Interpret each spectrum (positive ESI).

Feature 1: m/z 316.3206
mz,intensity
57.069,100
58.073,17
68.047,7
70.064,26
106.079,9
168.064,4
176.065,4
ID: Ion formula C19H42NO2+; adduct and structure open. Class: Fatty Acyls. A better scan would help confirm this. Estimated probability 0.92. Retention 138 s.

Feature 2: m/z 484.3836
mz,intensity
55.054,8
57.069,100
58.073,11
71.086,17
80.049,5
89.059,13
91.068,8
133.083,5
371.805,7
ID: Ion C24H54NO8+, likely [M+NH4]+ of C24H50O8; structure open. Estimated probability 0.90. Retention 144 s.
Possible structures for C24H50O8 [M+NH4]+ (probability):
0.50 CCCCCCCCCCOCCOCCOCCOCCOCCOCCOCCO
0.05 CC(C)CCCCCCCOCCOCCOCCOCCOCCOCCOCCO
0.04 CCCCCCCCOCCOCCOCCOCCOCCOCCOCCOCC
0.41 none of these

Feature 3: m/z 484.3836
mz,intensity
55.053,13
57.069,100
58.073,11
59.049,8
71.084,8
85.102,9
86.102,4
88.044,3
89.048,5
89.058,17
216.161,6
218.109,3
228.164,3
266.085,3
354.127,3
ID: Ion C24H54NO8+, likely [M+NH4]+ of C24H50O8; structure open. Class: Organooxygen compounds. Estimated probability 0.89. Retention 144 s.
Possible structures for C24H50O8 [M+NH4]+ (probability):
0.50 CCCCCCCCCCOCCOCCOCCOCCOCCOCCOCCO
0.05 CC(C)CCCCCCCOCCOCCOCCOCCOCCOCCOCCO
0.04 CCCCCCCCOCCOCCOCCOCCOCCOCCOCCOCC
0.41 none of these

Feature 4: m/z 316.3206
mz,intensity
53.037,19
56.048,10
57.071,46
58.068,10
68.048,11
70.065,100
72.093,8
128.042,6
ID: Tentatively 2-[2-hydroxyethyl(pentadecyl)amino]ethanol, CCCCCCCCCCCCCCCN(CCO)CCO or a related isomer (C19H41NO2, [M+H]+). Class: Organonitrogen compounds. Estimated probability 0.53. Retention 145 s.
Possible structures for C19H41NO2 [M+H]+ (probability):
0.53 2-[2-hydroxyethyl(pentadecyl)amino]ethanol, CCCCCCCCCCCCCCCN(CCO)CCO
0.47 none of these

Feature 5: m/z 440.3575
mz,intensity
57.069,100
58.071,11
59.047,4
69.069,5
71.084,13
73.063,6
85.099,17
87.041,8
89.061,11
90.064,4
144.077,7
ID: Ion C22H50NO7+, likely [M+NH4]+ of C22H46O7; structure open. Class: Organooxygen compounds. Estimated probability 0.82. Retention 145 s.
Possible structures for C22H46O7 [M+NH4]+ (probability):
0.50 CCCCCCCCCCOCCOCCOCCOCCOCCOCCO
0.50 none of these

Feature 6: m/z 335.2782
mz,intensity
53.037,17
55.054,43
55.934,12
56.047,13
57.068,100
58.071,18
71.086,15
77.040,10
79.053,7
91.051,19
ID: Ion formula probably C18H39O5+. Estimated probability 0.72. Retention 146 s.
Possible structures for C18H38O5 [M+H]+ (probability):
0.24 2-[2-[2-(2-decoxyethoxy)ethoxy]ethoxy]ethanol, CCCCCCCCCCOCCOCCOCCOCCO
0.04 2-[2-[2-[2-(8-methylnonoxy)ethoxy]ethoxy]ethoxy]ethanol, CC(C)CCCCCCCOCCOCCOCCOCCO
0.03 2-[2-[2-[2-(3-methylnonoxy)ethoxy]ethoxy]ethoxy]ethanol, CCCCCCC(C)CCOCCOCCOCCOCCO
0.69 none of these

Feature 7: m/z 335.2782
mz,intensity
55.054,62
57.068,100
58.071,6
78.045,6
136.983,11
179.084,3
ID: Ion formula probably C18H39O5+. Estimated probability 0.72. Retention 146 s.
Possible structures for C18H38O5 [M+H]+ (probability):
0.25 2-[2-[2-(2-decoxyethoxy)ethoxy]ethoxy]ethanol, CCCCCCCCCCOCCOCCOCCOCCO
0.04 2-[2-[2-[2-(8-methylnonoxy)ethoxy]ethoxy]ethoxy]ethanol, CC(C)CCCCCCCOCCOCCOCCOCCO
0.03 2-[2-[2-[2-(3-methylnonoxy)ethoxy]ethoxy]ethoxy]ethanol, CCCCCCC(C)CCOCCOCCOCCOCCO
0.68 none of these

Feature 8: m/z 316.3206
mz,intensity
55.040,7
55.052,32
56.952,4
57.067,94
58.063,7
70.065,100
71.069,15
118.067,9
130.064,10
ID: Ion formula C19H42NO2+; adduct and structure open. A better scan would help confirm this. Some main peaks are unassigned, so the spectrum may be mixed. Retention 146 s.

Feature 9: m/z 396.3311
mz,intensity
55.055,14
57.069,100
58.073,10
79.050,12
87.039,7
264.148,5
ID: Ion C20H46NO6+, likely [M+NH4]+ of C20H42O6; structure open. Class: Organooxygen compounds. A better scan would help confirm this. Estimated probability 0.71. Retention 146 s.
Possible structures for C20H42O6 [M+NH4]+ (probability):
0.24 2-[2-[2-[2-(2-decoxyethoxy)ethoxy]ethoxy]ethoxy]ethanol, CCCCCCCCCCOCCOCCOCCOCCOCCO
0.04 CCCCCCC(C)CCOCCOCCOCCOCCOCCO
0.72 none of these

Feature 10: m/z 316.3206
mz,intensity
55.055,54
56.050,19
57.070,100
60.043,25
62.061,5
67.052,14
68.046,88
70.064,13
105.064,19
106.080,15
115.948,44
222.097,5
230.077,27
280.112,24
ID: Ion formula C19H42NO2+; adduct and structure open. A better scan would help confirm this. Estimated probability 0.97. Retention 147 s.

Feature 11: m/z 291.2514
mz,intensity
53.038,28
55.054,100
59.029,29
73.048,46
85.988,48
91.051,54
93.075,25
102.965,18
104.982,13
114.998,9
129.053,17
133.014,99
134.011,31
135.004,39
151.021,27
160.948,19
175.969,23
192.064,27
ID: Ion formula probably C16H35O4+. A better scan would help confirm this. Some main peaks are unassigned, so the spectrum may be mixed. Retention 147 s.

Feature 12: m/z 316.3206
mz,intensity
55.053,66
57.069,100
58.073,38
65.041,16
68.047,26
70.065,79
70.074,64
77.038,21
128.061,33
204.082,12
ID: Tentatively 2-[2-hydroxyethyl(pentadecyl)amino]ethanol, CCCCCCCCCCCCCCCN(CCO)CCO or a related isomer (C19H41NO2, [M+H]+). Class: Organonitrogen compounds. Estimated probability 0.52. Retention 147 s.
Possible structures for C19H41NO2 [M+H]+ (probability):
0.52 2-[2-hydroxyethyl(pentadecyl)amino]ethanol, CCCCCCCCCCCCCCCN(CCO)CCO
0.48 none of these

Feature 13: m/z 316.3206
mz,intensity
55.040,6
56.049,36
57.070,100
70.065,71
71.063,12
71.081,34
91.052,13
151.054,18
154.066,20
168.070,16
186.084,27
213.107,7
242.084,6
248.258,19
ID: Neutral losses: C5H8 to 248.258. Ion formula C19H42NO2+; adduct and structure open. Class: Fatty Acyls. Estimated probability 0.94. Retention 147 s.
Possible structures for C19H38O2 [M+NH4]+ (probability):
0.28 Isopropyl palmitate, CCCCCCCCCCCCCCCC(=O)OC(C)C
0.06 heptyl dodecanoate, CCCCCCCCCCCC(=O)OCCCCCCC
0.06 octyl undecanoate, CCCCCCCCCCC(=O)OCCCCCCCC
0.05 Ethyl heptadecanoate, CCCCCCCCCCCCCCCCC(=O)OCC
0.55 none of these

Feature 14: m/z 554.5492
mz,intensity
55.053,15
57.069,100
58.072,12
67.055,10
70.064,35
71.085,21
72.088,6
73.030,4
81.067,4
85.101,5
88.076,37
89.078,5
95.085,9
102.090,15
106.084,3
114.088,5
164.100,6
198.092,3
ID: Ion formula probably C35H72NO3+. Estimated probability 0.88. Retention 148 s.

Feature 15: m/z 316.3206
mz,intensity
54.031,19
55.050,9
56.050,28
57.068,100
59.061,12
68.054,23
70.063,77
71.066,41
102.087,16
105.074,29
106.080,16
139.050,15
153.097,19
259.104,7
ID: Ion formula C19H42NO2+; adduct and structure open. Some main peaks are unassigned, so the spectrum may be mixed. Retention 148 s.

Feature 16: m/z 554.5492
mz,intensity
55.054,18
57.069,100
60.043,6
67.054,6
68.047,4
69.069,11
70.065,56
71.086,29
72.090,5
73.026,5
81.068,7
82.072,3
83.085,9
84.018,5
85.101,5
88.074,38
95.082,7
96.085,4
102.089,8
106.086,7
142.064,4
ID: Ion formula probably C35H72NO3+. Estimated probability 0.88. Retention 149 s.

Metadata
Source: Antarctic bacteria
MS platform: Agilent QTOF
Study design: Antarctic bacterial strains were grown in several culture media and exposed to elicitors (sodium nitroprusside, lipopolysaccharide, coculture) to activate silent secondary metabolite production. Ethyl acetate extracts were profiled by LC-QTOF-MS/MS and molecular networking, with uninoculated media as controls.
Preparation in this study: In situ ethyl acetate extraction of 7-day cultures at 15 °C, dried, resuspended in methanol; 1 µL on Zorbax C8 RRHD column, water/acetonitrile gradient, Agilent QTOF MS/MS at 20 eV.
Run details: medium: IMA; treatment: lipopolysaccharide (LPS)
Study: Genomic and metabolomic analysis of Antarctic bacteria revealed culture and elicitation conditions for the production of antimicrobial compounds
Keywords: Metabolome, Antarctic, Bacteria
